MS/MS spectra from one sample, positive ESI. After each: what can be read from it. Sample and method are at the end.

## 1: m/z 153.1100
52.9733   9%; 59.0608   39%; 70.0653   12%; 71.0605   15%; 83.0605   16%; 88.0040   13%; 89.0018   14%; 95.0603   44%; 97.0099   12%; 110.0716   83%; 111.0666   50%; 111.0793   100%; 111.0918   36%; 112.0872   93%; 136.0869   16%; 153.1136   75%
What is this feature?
Unassigned. Eluted at 3.4 min.

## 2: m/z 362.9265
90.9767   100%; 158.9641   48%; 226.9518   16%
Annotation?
Probably not a sample metabolite as such: salt cluster ion, C5H5O10Na6+. Confidence 0.94. Eluted at 3.5 min.

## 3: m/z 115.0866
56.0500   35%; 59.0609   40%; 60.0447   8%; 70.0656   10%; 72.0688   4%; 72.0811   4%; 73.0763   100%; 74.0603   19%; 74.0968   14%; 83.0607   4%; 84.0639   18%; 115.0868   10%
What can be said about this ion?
C5H11N2O+; most likely C5H10N2O as [M+H]+. No structure assigned. Confidence 0.74. Eluted at 3.5 min.
Annotated peaks: 115.0868 C5H11N2O+ precursor; 83.0607 C4H7N2+ loss of CH4O; 74.0603 C3H8NO+ loss of C2H3N; 73.0763 C3H9N2+ loss of C2H2O; 72.0811 C4H10N+ loss of HNCO; 70.0656 C4H8N+ loss of CH3NO; 60.0447 C2H6NO+ loss of C3H5N; 59.0609 C2H7N2+ loss of C3H4O; 56.0500 C3H6N+ loss of C2H5NO

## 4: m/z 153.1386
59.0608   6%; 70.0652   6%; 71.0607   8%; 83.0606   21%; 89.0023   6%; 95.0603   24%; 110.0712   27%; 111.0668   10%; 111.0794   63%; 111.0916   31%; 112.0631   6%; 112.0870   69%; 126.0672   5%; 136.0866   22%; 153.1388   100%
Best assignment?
Ion formula C9H17N2+; adduct and structure open. This ion alone may not settle the call. Eluted at 4.1 min.

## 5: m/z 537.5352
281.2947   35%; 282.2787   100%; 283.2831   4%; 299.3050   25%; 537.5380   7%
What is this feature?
[M+H]+ of C34H68N2O2; a weak lead is N-[2-(hexadecanoylamino)ethyl]hexadecanamide, CCCCCCCCCCCCCCCC(=O)NCCNC(=O)CCCCCCCCCCCCCCC or something close to it. Class: Fatty Acyls. Confidence 0.51. Eluted at 4.1 min.
Annotated peaks: 537.5380 C34H69N2O2+ precursor; 299.3050 C18H39N2O+; 282.2787 C18H36NO+; 281.2947 C18H37N2+
Candidates for C34H68N2O2 [M+H]+, with the chance of each: N-[2-(hexadecanoylamino)ethyl]hexadecanamide, CCCCCCCCCCCCCCCC(=O)NCCNC(=O)CCCCCCCCCCCCCCC, p=40%; none of these, p=60%

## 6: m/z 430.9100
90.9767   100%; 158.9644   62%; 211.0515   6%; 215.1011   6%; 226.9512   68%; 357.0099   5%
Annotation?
Likely inorganic or metal-containing ion. Confidence 0.80. Eluted at 4.3 min.

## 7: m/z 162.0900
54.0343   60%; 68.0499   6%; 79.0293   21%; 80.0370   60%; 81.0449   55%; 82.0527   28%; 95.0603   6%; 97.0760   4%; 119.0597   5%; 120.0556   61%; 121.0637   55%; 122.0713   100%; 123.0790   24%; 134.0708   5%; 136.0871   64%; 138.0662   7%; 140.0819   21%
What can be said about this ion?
No annotation. Eluted at 4.3 min.

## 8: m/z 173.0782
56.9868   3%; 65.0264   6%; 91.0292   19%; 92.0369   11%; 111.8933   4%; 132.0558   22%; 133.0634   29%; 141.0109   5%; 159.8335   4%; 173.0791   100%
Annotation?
Not annotated. Eluted at 4.4 min.

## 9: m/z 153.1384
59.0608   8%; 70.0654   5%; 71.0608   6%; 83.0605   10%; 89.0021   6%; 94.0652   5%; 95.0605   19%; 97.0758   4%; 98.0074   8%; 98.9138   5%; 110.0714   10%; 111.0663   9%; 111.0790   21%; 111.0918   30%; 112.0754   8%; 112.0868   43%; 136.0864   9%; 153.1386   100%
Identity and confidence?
Tentative composition C9H17N2+. Eluted at 4.6 min.

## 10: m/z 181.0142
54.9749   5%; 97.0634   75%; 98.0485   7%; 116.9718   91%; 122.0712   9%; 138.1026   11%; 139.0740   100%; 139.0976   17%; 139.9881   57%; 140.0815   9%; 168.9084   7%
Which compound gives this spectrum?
Probably not a sample metabolite as such: nickel adduct ion, NiC6H9N3+. Confidence 0.60. Eluted at 4.8 min.

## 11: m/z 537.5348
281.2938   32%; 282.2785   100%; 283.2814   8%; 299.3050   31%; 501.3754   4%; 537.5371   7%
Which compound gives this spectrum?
Tentative composition C34H69N2O2+. This spectrum alone may not be enough to confirm it. Confidence 0.67. Eluted at 4.8 min.
Annotated peaks: 537.5371 C34H69N2O2+ precursor; 299.3050 C18H39N2O+; 282.2785 C18H36NO+
Candidates for C34H68N2O2 [M+H]+, with the chance of each: N-[2-(hexadecanoylamino)ethyl]hexadecanamide, CCCCCCCCCCCCCCCC(=O)NCCNC(=O)CCCCCCCCCCCCCCC, p=42%; none of these, p=58%

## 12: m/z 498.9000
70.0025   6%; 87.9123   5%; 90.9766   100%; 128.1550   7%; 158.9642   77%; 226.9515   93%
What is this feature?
Probably not a sample metabolite as such: salt cluster ion, C7H3O10F6Na6+. Confidence 0.96. Eluted at 5.2 min.

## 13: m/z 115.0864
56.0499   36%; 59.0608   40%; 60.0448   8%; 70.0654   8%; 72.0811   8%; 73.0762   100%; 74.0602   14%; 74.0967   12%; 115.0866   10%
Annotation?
C5H11N2O+; most likely C5H10N2O as [M+H]+. No structure assigned. Confidence 0.90. Eluted at 5.2 min.
Annotated peaks: 115.0866 C5H11N2O+ precursor; 74.0602 C3H8NO+ loss of C2H3N; 73.0762 C3H9N2+ loss of C2H2O; 72.0811 C4H10N+ loss of HNCO; 70.0654 C4H8N+ loss of CH3NO; 60.0448 C2H6NO+ loss of C3H5N; 59.0608 C2H7N2+ loss of C3H4O; 56.0499 C3H6N+ loss of C2H5NO
Candidates for C5H10N2O [M+H]+, with the chance of each: N-(1-aminopropylidene)acetamide, CCC(N)=NC(C)=O, p=6%; N-ethanimidoyl-N-methylacetamide, CC(=N)N(C)C(C)=O, p=5%; none of these, p=89%

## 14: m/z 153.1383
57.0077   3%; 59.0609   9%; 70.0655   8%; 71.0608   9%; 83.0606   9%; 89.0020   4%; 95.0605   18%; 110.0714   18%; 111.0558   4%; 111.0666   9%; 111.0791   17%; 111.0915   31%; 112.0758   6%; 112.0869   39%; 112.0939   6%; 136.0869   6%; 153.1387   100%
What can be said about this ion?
Tentative composition C9H17N2+. Eluted at 5.3 min.

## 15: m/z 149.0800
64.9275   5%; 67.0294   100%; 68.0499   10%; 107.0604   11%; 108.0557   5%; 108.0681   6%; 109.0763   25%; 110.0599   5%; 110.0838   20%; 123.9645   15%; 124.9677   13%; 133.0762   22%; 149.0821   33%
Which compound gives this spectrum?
Unassigned. Eluted at 5.5 min.

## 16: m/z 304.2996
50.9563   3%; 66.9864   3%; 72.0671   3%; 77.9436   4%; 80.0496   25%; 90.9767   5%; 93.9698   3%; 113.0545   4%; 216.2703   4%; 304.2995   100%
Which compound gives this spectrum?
Ion formula C21H38N+; adduct and structure open. Eluted at 5.7 min.

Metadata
Mass spectrometer: Q Exactive
Method: C18 RP-UHPLC positive mode, Q Exactive
Run type: blank
Title: SEED Grants - - Urine
